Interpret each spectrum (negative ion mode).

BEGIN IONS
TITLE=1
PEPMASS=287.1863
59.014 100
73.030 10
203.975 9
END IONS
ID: The ion is C15H27O5-. A better scan would help confirm this. (p = 0.98) The spectrum may be mixed. It comes off at 1.3 min. Collision energy 30.
Annotated peaks: 59.014 C2H3O2-; 73.030 C3H5O2-

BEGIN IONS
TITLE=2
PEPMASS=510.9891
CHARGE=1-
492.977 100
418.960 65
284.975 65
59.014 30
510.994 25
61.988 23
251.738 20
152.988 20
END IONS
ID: Reads as inorganic or metal-containing ion. (p = 0.80) The spectrum may be mixed. It comes off at 1.3 min. Collision energy 30.

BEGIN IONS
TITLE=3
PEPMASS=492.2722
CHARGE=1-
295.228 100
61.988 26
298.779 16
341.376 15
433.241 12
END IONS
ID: The ion is C23H43NO8P-. Class: Glycerophospholipids. A better scan would help confirm this. (p = 0.96). It comes off at 1.3 min. Collision energy 30.
Annotated peaks: 295.228 C18H31O3-

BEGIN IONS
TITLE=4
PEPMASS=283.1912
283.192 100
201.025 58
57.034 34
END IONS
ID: Best ion formula, uncertain: C16H27O4-. A better scan would help confirm this. The spectrum may be mixed. It comes off at 1.3 min. Collision energy 30.

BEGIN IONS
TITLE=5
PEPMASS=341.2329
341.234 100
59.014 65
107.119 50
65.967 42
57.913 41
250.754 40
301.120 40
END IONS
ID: Best ion formula, uncertain: C19H33O5-. Some main peaks are unassigned, so the spectrum may be mixed. The spectrum may be mixed. It comes off at 1.3 min. Collision energy 30.

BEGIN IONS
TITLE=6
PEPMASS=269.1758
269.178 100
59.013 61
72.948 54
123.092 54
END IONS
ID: Best ion formula, uncertain: C15H25O4-. The spectrum may be mixed. It comes off at 1.3 min. Collision energy 30.

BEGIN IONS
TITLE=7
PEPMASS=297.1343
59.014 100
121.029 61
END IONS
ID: Best ion formula, uncertain: C15H21O6-. A better scan would help confirm this. (p = 0.89) The spectrum may be mixed. It comes off at 1.3 min. Collision energy 30.
Annotated peaks: 59.014 C2H3O2-; 121.029 C7H5O2-

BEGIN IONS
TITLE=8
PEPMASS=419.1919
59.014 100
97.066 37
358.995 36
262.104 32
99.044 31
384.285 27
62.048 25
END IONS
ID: The ion is C19H31O10-. A better scan would help confirm this. (p = 0.94) The spectrum may be mixed. It comes off at 1.3 min. Collision energy 30.
Annotated peaks: 59.014 C2H3O2-; 97.066 C6H9O-; 99.044 C5H7O2-

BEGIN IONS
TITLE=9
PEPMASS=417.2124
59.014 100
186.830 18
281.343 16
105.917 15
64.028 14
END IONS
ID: The ion is C20H33O9-. A better scan would help confirm this. (p = 0.96) The spectrum may be mixed. It comes off at 1.3 min. Collision energy 30.
Annotated peaks: 59.014 C2H3O2-

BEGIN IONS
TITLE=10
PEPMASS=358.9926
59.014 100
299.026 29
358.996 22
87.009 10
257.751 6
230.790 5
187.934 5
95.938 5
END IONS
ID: Candidate ion formulas, none certain: C9H11O13S-, score 0.61; C13H12ClN2O4S2-, score 0.39. If right, neutral C9H12O13S, [M-H]-. If C9H11O13S-: main product ions: 299.026 C8H11O12-, 87.009 C3H3O3-, 59.014 C2H3O2-. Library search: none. The spectrum may be mixed. It comes off at 1.3 min. Collision energy 30.

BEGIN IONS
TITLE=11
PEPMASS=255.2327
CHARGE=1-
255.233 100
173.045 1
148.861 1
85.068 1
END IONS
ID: Best ion formula, uncertain: C16H31O2-. It comes off at 1.3 min. Collision energy 30.

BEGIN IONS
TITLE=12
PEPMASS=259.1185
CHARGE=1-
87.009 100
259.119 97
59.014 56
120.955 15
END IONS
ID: Ion C12H19O6-, likely [M-H]- of C12H20O6; structure open. (p = 0.75). It comes off at 1.3 min. Collision energy 30.
Chance of each structure for C12H20O6 [M-H]-: 8-[(2S,4S)-2,4-dihydroxy-3-oxooxolan-2-yl]octanoic acid, O=C(O)CCCCCCCC1(O)OCC(O)C1=O: 0.12; 2-heptyl-1,3-dioxolane-4,5-dicarboxylic acid, CCCCCCCC1OC(C(=O)O)C(C(=O)O)O1: 0.03; other: 0.85
Annotated peaks: 59.014 C2H3O2-; 87.009 C3H3O3-; 259.119 precursor

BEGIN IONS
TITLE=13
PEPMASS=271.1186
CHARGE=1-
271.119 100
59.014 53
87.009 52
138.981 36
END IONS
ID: Best ion formula, uncertain: C13H19O6-. (p = 0.61). It comes off at 1.3 min. Collision energy 30.
Annotated peaks: 59.014 C2H3O2-; 87.009 C3H3O3-; 271.119 precursor

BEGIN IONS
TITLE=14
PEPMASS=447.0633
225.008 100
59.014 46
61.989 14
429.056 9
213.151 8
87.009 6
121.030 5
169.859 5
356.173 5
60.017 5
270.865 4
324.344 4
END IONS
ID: Formula: undetermined. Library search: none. The spectrum may be mixed. It comes off at 1.3 min. Collision energy 30.

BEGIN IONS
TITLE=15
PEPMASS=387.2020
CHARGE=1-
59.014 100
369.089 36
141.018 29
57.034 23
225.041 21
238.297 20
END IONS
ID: Best ion formula, uncertain: C19H31O8-. A better scan would help confirm this. (p = 0.83) The spectrum may be mixed. It comes off at 1.3 min. Collision energy 30.
Annotated peaks: 57.034 C3H5O-; 59.014 C2H3O2-

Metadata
Source: Caenorhabditis elegans
Acquired on: Thermo Orbitrap ID-X Tribrid
Material: whole worms (day 1 adults)
Medium: NGM plates with OP50, 51 mM NaCl
Time: day 1 adult
Method: negative mode lipidomics, C18
Genotype: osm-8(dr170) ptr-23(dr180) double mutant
Sample: sample source: C.Elegans tissue
Project: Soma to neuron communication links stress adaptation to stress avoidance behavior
